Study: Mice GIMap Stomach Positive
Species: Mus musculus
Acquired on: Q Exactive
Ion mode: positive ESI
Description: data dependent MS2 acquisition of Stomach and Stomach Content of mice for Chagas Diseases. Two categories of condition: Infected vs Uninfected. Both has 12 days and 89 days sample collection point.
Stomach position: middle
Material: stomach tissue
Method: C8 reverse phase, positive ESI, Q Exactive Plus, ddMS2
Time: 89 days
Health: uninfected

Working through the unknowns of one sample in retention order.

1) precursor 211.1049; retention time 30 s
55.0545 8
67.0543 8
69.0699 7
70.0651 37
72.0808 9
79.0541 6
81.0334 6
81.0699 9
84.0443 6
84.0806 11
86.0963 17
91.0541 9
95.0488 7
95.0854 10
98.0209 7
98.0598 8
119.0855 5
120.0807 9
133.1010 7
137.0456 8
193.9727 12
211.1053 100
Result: Tentative composition C8H16N2NaO3+.
Annotated peaks: 211.1053 = precursor; 120.0807 = C8H10N+ (H6NNaO3 lost); 98.0598 = C5H8NO+; 98.0209 = C2H5NNaO2+; 95.0854 = C7H11+; 95.0488 = C6H7O+; 91.0541 = C7H7+; 86.0963 = C5H12N+; 84.0806 = C5H10N+; 84.0443 = C4H6NO+; 81.0699 = C6H9+; 81.0334 = C5H5O+; 79.0541 = C6H7+; 72.0808 = C4H10N+; 70.0651 = C4H8N+; 69.0699 = C5H9+; 67.0543 = C5H7+; 55.0545 = C4H7+

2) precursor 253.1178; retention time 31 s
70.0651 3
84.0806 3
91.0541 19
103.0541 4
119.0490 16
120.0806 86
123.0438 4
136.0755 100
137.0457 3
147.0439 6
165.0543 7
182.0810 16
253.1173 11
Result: Tentatively Ser-phe, NC(CO)C(=O)NC(Cc1ccccc1)C(=O)O or a related isomer (C12H16N2O4, [M+H]+). Class: Carboxylic acids and derivatives.
Annotated peaks: 253.1173 = precursor; 182.0810 = C9H12NO3+ (C3H5NO lost); 165.0543 = C9H9O3+ (C3H8N2O lost); 147.0439 = C9H7O2+; 136.0755 = C8H10NO+; 123.0438 = C7H7O2+; 120.0806 = C8H10N+; 119.0490 = C8H7O+; 91.0541 = C7H7+
Structure candidates for C12H16N2O4 [M+H]+, most likely first: Ser-phe, NC(CO)C(=O)NC(Cc1ccccc1)C(=O)O, p=60%; not listed, p=40%

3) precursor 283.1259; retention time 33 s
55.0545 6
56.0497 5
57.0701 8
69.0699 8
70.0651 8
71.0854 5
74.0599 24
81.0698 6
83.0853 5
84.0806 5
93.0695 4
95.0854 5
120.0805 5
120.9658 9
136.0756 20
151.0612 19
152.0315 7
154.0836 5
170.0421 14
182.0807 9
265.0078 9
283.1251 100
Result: Ion C11H20N2NaO5+, likely [M+Na]+ of C11H20N2O5; structure open. This ion alone may not settle the call.
Annotated peaks: 283.1251 = precursor; 182.0807 = C9H12NO3+; 170.0421 = C5H9NNaO4+; 154.0836 = C6H13NNaO2+; 152.0315 = C5H7NNaO3+; 136.0756 = C8H10NO+; 120.0805 = C8H10N+; 95.0854 = C7H11+; 93.0695 = C7H9+; 84.0806 = C5H10N+; 83.0853 = C6H11+; 81.0698 = C6H9+; 74.0599 = C3H8NO+; 71.0854 = C5H11+; 70.0651 = C4H8N+; 69.0699 = C5H9+; 57.0701 = C4H9+; 56.0497 = C3H6N+; 55.0545 = C4H7+

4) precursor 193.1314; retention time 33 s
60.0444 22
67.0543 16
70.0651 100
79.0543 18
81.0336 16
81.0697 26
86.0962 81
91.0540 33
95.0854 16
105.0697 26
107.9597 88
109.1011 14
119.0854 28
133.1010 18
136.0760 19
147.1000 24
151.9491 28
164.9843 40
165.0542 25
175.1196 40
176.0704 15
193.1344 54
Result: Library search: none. No formula scored well. Small ions: 133.1010 C10H13+, 109.1011 C8H13+, 105.0697 C8H9+, 95.0854 C7H11+, 91.0540 C7H7+, 86.0962 C5H12N+, 81.0697 C6H9+, 70.0651 C4H8N+, 67.0543 C5H7+, 60.0444 C2H6NO+. Often a marker: 91.0540 (benzyl or tropylium), 86.0962 (leucine or isoleucine immonium), 70.0651 (proline immonium); isomers are possible.

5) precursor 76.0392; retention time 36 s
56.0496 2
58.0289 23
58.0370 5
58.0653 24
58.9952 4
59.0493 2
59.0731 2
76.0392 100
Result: Composition C2H6NO2+; not identified further.

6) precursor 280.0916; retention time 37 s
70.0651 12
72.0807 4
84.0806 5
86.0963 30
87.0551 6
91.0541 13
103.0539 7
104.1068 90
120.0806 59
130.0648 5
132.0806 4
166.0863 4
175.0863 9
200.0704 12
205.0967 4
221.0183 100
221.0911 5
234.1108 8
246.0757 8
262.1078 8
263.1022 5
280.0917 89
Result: [M+Na]+ of C8H20NO6P, probably Glycero-3-phosphocholine, C[N+](C)(C)CCOP(=O)([O-])OCC(O)CO.
Annotated peaks: 280.0917 = precursor; 221.0911 = C7H19NaO4P+ (CHNO2 lost); 221.0183 = C5H11NaO6P+ from *CCOP(=O)([O-])OCC(O)CO; 205.0967 = C7H19NaO3P+ (CHNO3 lost); 120.0806 = C8H10N+; 104.1068 = C5H14NO+ choline; 103.0539 = C8H7+; 91.0541 = C7H7+; 86.0963 = C5H12N+; 84.0806 = C5H10N+; 72.0807 = C4H10N+; 70.0651 = C4H8N+
Structure candidates for C8H20NO6P [M+Na]+, most likely first: Glycero-3-phosphocholine, C[N+](C)(C)CCOP(=O)([O-])OCC(O)CO, p=83%; beta-glycerylphosphocholine, C[N+](C)(C)CCOP(=O)([O-])OC(CO)CO, p=4%; not listed, p=13%

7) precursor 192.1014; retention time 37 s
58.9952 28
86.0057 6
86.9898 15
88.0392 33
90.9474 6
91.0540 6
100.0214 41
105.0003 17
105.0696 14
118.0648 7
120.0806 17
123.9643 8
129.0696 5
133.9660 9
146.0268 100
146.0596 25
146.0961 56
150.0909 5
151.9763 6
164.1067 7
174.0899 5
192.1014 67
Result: Tentative composition C11H14NO2+.

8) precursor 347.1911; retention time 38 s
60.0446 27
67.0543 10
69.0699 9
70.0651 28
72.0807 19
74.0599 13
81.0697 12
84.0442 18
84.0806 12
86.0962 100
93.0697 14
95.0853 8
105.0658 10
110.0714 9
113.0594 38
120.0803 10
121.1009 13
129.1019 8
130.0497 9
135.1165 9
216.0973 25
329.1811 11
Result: Tentatively Ser-Gln-Ile, CCC(C)C(NC(=O)C(CCC(N)=O)NC(=O)C(N)CO)C(=O)O or a related isomer (C14H26N4O6, [M+H]+). Class: Carboxylic acids and derivatives.
Annotated peaks: 329.1811 = C14H25N4O5+ (H2O lost); 216.0973 = C8H14N3O4+; 135.1165 = C10H15+; 130.0497 = C5H8NO3+; 129.1019 = C6H13N2O+; 121.1009 = C9H13+; 120.0803 = C8H10N+; 113.0594 = C6H9O2+; 110.0714 = C5H8N3+; 105.0658 = C3H9N2O2+; 95.0853 = C7H11+; 93.0697 = C7H9+; 86.0962 = C5H12N+; 84.0806 = C5H10N+; 84.0442 = C4H6NO+; 81.0697 = C6H9+; 74.0599 = C3H8NO+; 72.0807 = C4H10N+; 70.0651 = C4H8N+; 69.0699 = C5H9+; 67.0543 = C5H7+; 60.0446 = C2H6NO+
Structure candidates for C14H26N4O6 [M+H]+, most likely first: Ser-Gln-Ile, CCC(C)C(NC(=O)C(CCC(N)=O)NC(=O)C(N)CO)C(=O)O, p=12%; Ser-Gln-Leu, CC(C)CC(NC(=O)C(CCC(N)=O)NC(=O)C(N)CO)C(=O)O, p=10%; not listed, p=78%

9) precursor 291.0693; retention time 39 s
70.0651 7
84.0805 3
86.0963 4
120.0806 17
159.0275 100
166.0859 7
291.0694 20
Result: [M+Na]+ of C10H12N4O5, probably Inosine, O=c1nc[nH]c2c1ncn2C1OC(CO)C(O)C1O. Class: Purine nucleosides.
Annotated peaks: 291.0694 = precursor; 166.0859 = C9H12NO2+; 159.0275 = C5H4N4NaO+; 120.0806 = C8H10N+; 70.0651 = C4H8N+
Structure candidates for C10H12N4O5 [M+Na]+, most likely first: Inosine, O=c1nc[nH]c2c1ncn2C1OC(CO)C(O)C1O, p=83%; not listed, p=17%

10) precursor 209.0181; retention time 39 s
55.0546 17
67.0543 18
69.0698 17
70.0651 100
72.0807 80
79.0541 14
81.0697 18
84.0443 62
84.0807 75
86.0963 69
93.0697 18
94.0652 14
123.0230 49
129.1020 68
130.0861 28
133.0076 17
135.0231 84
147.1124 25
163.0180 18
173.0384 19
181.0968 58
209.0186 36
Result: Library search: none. No formula scored well. Small ions: 84.0443 C4H6NO+. Often a marker: 84.0443 (glutamate or glutamine fragment); isomers are possible.

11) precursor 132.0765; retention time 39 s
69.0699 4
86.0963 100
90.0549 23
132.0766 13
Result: Composition C4H10N3O2+; not identified further. Some main peaks are unassigned, so the spectrum may be mixed.

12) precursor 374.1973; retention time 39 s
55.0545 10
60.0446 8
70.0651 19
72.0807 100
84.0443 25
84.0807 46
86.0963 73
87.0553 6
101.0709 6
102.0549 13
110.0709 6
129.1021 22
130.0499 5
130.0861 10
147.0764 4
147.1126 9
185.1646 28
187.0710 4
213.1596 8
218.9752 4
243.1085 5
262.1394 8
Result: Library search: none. No formula scored well. Small ions: 147.1126 C6H15N2O2+, 130.0861 C6H12NO2+, 129.1021 C6H13N2O+, 110.0709 C5H8N3+, 102.0549 C4H8NO2+, 101.0709 C4H9N2O+, 87.0553 C3H7N2O+, 86.0963 C5H12N+, 84.0807 C5H10N+, 84.0443 C4H6NO+, 72.0807 C4H10N+, 70.0651 C4H8N+, 60.0446 C2H6NO+, 55.0545 C4H7+. Often a marker: 86.0963 (leucine or isoleucine immonium), 84.0807 (lysine or pipecolate immonium), 84.0443 (glutamate or glutamine fragment); isomers are possible.

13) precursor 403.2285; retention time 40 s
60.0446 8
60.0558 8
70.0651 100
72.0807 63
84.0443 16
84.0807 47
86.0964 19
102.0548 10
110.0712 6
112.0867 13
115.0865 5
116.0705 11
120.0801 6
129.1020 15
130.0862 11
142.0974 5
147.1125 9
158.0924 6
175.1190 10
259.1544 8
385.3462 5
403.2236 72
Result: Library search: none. No formula scored well. Small ions: 158.0924 C6H12N3O2+, 147.1125 C6H15N2O2+, 130.0862 C6H12NO2+, 129.1020 C6H13N2O+, 120.0801 C8H10N+, 116.0705 C5H10NO2+, 115.0865 C5H11N2O+, 112.0867 C5H10N3+, 110.0712 C5H8N3+, 102.0548 C4H8NO2+, 86.0964 C5H12N+, 84.0807 C5H10N+, 84.0443 C4H6NO+, 72.0807 C4H10N+, 70.0651 C4H8N+, 60.0446 C2H6NO+. Often a marker: 86.0964 (leucine or isoleucine immonium), 84.0807 (lysine or pipecolate immonium), 84.0443 (glutamate or glutamine fragment); isomers are possible.

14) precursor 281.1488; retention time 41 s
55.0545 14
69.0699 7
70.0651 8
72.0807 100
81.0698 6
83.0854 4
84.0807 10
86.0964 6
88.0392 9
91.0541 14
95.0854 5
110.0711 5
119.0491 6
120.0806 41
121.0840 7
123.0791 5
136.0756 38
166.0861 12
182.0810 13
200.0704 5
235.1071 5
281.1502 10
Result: [M+H]+ of C14H20N2O4; probably Val-Tyr, CC(C)C(N)C(=O)NC(Cc1ccc(O)cc1)C(=O)O or a near isomer. Class: Carboxylic acids and derivatives.
Annotated peaks: 281.1502 = precursor; 235.1071 = C12H15N2O3+ (C2H6O lost); 200.0704 = C12H10NO2+ (C2H11NO2 lost); 182.0810 = C9H12NO3+ (C5H9NO lost); 166.0861 = C9H12NO2+; 136.0756 = C8H10NO+; 120.0806 = C8H10N+; 119.0491 = C8H7O+; 95.0854 = C7H11+; 91.0541 = C7H7+; 88.0392 = C3H6NO2+; 86.0964 = C5H12N+; 84.0807 = C5H10N+; 83.0854 = C6H11+; 81.0698 = C6H9+; 72.0807 = C4H10N+; 70.0651 = C4H8N+; 69.0699 = C5H9+; 55.0545 = C4H7+
Structure candidates for C14H20N2O4 [M+H]+, most likely first: Val-Tyr, CC(C)C(N)C(=O)NC(Cc1ccc(O)cc1)C(=O)O, p=23%; CCCC(N)C(=O)NC(Cc1ccc(O)cc1)C(=O)O, p=5%; not listed, p=72%

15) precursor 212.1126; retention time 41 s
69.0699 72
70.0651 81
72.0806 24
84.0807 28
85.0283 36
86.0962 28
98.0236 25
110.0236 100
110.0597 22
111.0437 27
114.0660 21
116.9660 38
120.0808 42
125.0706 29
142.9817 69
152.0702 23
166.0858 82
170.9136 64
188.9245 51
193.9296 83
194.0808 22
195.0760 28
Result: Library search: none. No formula scored well. Small ions: 125.0706 C6H9N2O+, 114.0660 C4H8N3O+, 72.0806 C4H10N+.

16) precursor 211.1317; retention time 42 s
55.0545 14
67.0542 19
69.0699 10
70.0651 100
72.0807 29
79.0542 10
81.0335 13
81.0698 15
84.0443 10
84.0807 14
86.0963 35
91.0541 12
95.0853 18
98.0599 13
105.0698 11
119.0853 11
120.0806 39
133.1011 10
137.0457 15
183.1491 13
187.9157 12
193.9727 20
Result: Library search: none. No formula scored well. Small ions: 137.0457 C5H5N4O+, 133.1011 C10H13+, 119.0853 C9H11+, 105.0698 C8H9+, 95.0853 C7H11+, 91.0541 C7H7+, 86.0963 C5H12N+, 81.0698 C6H9+, 81.0335 C5H5O+, 79.0542 C6H7+, 72.0807 C4H10N+, 69.0699 C5H9+, 67.0542 C5H7+, 55.0545 C4H7+. Often a marker: 86.0963 (leucine or isoleucine immonium); isomers are possible.

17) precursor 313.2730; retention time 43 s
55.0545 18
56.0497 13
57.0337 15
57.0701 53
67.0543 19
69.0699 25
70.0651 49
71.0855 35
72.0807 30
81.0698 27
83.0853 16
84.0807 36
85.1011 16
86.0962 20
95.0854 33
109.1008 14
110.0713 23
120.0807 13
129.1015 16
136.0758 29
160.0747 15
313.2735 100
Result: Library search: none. No formula scored well. Small ions: 110.0713 C5H8N3+, 109.1008 C8H13+, 95.0854 C7H11+, 86.0962 C5H12N+, 85.1011 C6H13+, 84.0807 C5H10N+, 83.0853 C6H11+, 81.0698 C6H9+, 72.0807 C4H10N+, 71.0855 C5H11+, 70.0651 C4H8N+, 69.0699 C5H9+, 67.0543 C5H7+, 57.0701 C4H9+, 57.0337 C3H5O+, 56.0497 C3H6N+, 55.0545 C4H7+. Often a marker: 110.0713 (histidine immonium), 86.0962 (leucine or isoleucine immonium), 84.0807 (lysine or pipecolate immonium); isomers are possible.

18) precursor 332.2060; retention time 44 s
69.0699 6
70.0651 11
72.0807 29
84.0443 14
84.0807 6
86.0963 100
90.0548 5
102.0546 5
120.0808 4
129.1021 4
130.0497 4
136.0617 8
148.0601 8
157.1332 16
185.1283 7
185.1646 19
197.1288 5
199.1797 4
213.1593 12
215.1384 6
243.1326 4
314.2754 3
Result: Tentative composition C16H30NO6+. A better scan would help confirm this.
Annotated peaks: 148.0601 = C5H10NO4+; 120.0808 = C8H10N+; 102.0546 = C4H8NO2+; 90.0548 = C3H8NO2+; 86.0963 = C5H12N+; 84.0807 = C5H10N+; 84.0443 = C4H6NO+; 72.0807 = C4H10N+; 70.0651 = C4H8N+; 69.0699 = C5H9+

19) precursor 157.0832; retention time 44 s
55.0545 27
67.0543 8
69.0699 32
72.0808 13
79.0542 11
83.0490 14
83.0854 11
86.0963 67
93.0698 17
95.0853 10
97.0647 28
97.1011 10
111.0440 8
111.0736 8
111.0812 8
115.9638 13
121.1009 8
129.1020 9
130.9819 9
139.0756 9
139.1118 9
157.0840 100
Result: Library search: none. No formula scored well. Small ions: 111.0440 C6H7O2+, 83.0490 C5H7O+.

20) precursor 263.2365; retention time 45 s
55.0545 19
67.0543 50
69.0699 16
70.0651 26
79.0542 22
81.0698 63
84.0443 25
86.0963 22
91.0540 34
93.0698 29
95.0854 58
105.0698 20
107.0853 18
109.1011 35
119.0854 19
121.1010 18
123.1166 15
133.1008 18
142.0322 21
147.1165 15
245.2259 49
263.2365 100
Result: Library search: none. No formula scored well. Mass differences fit H2O to 245.2259. Small ions: 147.1165 C11H15+, 133.1008 C10H13+, 123.1166 C9H15+, 121.1010 C9H13+, 119.0854 C9H11+, 109.1011 C8H13+, 107.0853 C8H11+, 105.0698 C8H9+, 95.0854 C7H11+, 93.0698 C7H9+, 91.0540 C7H7+, 81.0698 C6H9+, 79.0542 C6H7+, 69.0699 C5H9+, 67.0543 C5H7+, 55.0545 C4H7+. Often a marker: 91.0540 (benzyl or tropylium); isomers are possible.

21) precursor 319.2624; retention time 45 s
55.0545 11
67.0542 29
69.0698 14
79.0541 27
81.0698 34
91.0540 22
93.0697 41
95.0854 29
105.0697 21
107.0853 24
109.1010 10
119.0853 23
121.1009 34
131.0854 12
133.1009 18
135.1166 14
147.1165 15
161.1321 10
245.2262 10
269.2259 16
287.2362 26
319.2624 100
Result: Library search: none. No formula scored well. Mass differences fit CH4O to 287.2362. Small ions: 161.1321 C12H17+, 147.1165 C11H15+, 135.1166 C10H15+, 133.1009 C10H13+, 131.0854 C10H11+, 121.1009 C9H13+, 119.0853 C9H11+, 109.1010 C8H13+, 107.0853 C8H11+, 105.0697 C8H9+, 95.0854 C7H11+, 93.0697 C7H9+, 91.0540 C7H7+, 81.0698 C6H9+, 79.0541 C6H7+, 69.0698 C5H9+, 67.0542 C5H7+, 55.0545 C4H7+. Often a marker: 91.0540 (benzyl or tropylium); isomers are possible.

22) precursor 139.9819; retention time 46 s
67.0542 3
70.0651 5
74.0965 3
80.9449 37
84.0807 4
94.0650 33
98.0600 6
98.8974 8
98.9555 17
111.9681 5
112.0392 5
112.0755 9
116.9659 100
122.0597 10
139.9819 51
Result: Reads as inorganic or metal-containing ion.
